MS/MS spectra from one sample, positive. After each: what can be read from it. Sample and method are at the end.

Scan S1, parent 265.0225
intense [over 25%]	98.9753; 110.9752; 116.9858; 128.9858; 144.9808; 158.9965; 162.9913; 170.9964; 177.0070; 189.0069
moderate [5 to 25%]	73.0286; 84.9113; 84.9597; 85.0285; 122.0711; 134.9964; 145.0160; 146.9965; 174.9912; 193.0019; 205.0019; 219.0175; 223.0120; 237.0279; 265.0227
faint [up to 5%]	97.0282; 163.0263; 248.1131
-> Likely calcium adduct ion: CaC7H13O8+. It comes off at 15 s.

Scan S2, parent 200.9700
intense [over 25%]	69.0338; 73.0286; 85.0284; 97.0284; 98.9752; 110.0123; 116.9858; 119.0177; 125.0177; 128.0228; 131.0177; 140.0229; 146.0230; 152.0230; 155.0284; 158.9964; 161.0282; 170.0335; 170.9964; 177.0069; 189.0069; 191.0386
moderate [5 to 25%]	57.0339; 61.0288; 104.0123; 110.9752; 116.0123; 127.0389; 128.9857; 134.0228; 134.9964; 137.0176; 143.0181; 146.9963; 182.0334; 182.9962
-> Reads as inorganic or metal-containing ion. A better scan would help confirm this. It comes off at 14 s.

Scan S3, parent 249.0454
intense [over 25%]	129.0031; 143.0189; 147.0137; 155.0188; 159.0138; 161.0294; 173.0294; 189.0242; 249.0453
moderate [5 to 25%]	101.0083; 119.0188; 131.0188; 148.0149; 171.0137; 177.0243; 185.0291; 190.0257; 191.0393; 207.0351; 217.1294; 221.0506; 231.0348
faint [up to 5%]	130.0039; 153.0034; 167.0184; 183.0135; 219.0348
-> Losses from the precursor: CO to 221.0506, C2H4O2 to 189.0242. Formula: undetermined. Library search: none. It comes off at 15 s.

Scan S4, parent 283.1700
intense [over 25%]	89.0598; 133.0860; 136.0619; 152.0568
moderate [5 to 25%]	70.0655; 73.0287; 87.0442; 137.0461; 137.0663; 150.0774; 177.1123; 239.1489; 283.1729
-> Low-mass fragments fit 150.0774 C6H8N5+, 136.0619 C5H6N5+, 133.0860 C6H13O3+, 89.0598 C4H9O2+, 87.0442 C4H7O2+, 73.0287 C3H5O2+, 70.0655 C4H8N+. Often a marker: 136.0619 (protonated adenine), 133.0860 (polyethylene glycol unit), 89.0598 (polyethylene glycol unit); isomers are possible. Formula: undetermined. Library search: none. It comes off at 26 s.

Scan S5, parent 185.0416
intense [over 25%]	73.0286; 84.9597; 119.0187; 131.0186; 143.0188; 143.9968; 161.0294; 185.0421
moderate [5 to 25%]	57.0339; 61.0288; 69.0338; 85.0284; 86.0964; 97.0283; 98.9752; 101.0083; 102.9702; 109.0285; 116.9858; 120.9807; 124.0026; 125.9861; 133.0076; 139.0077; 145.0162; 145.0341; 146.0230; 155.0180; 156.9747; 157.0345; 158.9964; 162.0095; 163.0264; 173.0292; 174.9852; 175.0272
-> Ion formula probably C6H10NaO5+. A better scan would help confirm this. Much of the strong signal is not assigned to this ion. It comes off at 14 s.

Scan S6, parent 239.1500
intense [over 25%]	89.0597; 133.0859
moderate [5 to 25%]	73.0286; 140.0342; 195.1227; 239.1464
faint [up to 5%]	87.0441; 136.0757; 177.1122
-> [M+H]+ of C10H22O6, probably pentaethylene glycol, OCCOCCOCCOCCOCCO. Likely class: Organooxygen compounds. It comes off at 24 s.
Candidates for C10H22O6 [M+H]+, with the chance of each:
- pentaethylene glycol, OCCOCCOCCOCCOCCO (0.76)
- something else (0.24)
Assigned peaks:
- 239.1464 C10H23O6+ (precursor)
- 195.1227 C8H19O5+
- 177.1122 C8H17O4+ (piece *CCOCCOCCOCCO)
- 133.0859 C6H13O3+ (piece *CCOCCOCCO)
- 89.0597 C4H9O2+ (piece *CCOCCO)
- 87.0441 C4H7O2+
- 73.0286 C3H5O2+

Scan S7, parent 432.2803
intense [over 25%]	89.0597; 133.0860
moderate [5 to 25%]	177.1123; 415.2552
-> [M+NH4]+ of C18H38O10, probably Nonaethylene glycol, OCCOCCOCCOCCOCCOCCOCCOCCOCCO. Likely class: Organooxygen compounds. It comes off at 10 s.
Candidates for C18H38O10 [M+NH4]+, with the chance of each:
- Nonaethylene glycol, OCCOCCOCCOCCOCCOCCOCCOCCOCCO (0.88)
- something else (0.12)
Assigned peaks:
- 415.2552 C18H39O10+
- 177.1123 C8H17O4+ (piece *CCOCCOCCOCCO)
- 133.0860 C6H13O3+ (piece *CCOCCOCCO)
- 89.0597 C4H9O2+ (piece *CCOCCO)

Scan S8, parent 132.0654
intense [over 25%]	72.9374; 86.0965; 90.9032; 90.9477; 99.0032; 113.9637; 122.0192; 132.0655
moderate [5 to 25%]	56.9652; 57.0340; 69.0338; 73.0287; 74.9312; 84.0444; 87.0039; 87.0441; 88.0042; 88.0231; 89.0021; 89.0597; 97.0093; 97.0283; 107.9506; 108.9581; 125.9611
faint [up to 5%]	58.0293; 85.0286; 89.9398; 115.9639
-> Ion formula probably C5H10NO3+. Much of the strong signal is not assigned to this ion. It comes off at 12 s.

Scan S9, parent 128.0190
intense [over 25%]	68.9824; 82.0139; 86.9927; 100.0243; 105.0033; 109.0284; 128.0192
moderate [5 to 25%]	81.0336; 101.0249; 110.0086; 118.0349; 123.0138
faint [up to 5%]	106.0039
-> Likely magnesium adduct ion: MgC3H6NO3+. It comes off at 14 s.

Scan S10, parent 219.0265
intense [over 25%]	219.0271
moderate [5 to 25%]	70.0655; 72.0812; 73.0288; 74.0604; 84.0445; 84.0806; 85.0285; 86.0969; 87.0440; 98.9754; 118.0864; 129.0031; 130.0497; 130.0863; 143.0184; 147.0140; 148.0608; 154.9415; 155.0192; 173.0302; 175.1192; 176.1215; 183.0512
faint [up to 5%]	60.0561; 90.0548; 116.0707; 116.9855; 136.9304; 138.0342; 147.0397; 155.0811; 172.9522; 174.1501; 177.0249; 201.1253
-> Losses from the precursor: HCl to 183.0512. Low-mass fragments fit 130.0497 C5H8NO3+, 90.0548 C3H8NO2+, 85.0285 C4H5O2+, 84.0445 C4H6NO+, 74.0604 C3H8NO+, 73.0288 C3H5O2+, 70.0655 C4H8N+. Often a marker: 84.0445 (glutamate or glutamine fragment), 70.0655 (proline immonium); isomers are possible. Formula: undetermined. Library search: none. It comes off at 16 s.

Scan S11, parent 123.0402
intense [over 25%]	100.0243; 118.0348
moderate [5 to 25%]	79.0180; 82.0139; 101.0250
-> Likely magnesium adduct ion: MgC4H7N2O+. It comes off at 13 s.

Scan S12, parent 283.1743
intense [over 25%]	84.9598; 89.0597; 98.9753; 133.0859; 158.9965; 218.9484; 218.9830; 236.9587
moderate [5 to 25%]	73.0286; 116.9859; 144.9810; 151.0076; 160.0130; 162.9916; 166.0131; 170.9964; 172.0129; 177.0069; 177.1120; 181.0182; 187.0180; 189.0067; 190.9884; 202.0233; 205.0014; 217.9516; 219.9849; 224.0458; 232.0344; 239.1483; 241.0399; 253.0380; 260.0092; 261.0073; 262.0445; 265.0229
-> Ion formula probably C12H27O7+. A better scan would help confirm this. Much of the strong signal is not assigned to this ion. It comes off at 14 s.

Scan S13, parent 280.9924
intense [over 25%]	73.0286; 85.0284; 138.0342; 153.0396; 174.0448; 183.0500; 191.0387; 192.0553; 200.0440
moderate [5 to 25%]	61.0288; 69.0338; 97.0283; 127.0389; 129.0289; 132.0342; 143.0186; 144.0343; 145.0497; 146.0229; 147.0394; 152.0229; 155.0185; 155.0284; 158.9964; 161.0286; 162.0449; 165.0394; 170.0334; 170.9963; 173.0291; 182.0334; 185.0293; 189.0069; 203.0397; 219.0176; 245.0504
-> Reads as inorganic or metal-containing ion. A better scan would help confirm this. It comes off at 15 s.

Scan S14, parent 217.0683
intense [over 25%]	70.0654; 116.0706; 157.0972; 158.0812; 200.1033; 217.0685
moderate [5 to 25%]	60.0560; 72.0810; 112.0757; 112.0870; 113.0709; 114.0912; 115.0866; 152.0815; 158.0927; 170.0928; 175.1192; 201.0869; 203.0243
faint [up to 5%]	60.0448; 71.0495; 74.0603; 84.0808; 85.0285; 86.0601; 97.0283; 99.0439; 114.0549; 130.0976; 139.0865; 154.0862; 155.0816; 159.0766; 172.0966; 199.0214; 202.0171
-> Low-mass fragments fit 152.0815 C7H10N3O+, 114.0549 C5H8NO2+, 113.0709 C5H9N2O+, 112.0757 C6H10NO+, 74.0603 C3H8NO+, 71.0495 C4H7O+, 70.0654 C4H8N+, 60.0448 C2H6NO+. Often a marker: 70.0654 (proline immonium); isomers are possible. Formula: undetermined. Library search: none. It comes off at 20 s.

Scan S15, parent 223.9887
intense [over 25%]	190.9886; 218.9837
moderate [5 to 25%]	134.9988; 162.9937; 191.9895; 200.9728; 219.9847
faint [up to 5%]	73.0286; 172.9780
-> Reads as metal adduct ion. It comes off at 14 s.

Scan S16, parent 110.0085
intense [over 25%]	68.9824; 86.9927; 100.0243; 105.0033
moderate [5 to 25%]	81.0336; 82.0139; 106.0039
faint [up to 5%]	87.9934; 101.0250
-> Likely magnesium adduct ion: MgC3H4NO2+. It comes off at 13 s.

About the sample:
Source given for the study: environmental samples
Acquired on: Q Exactive
Preparation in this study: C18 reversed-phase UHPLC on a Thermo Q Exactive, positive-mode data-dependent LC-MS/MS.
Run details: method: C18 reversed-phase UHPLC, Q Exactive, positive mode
Study: EMP 500 Metabolomics
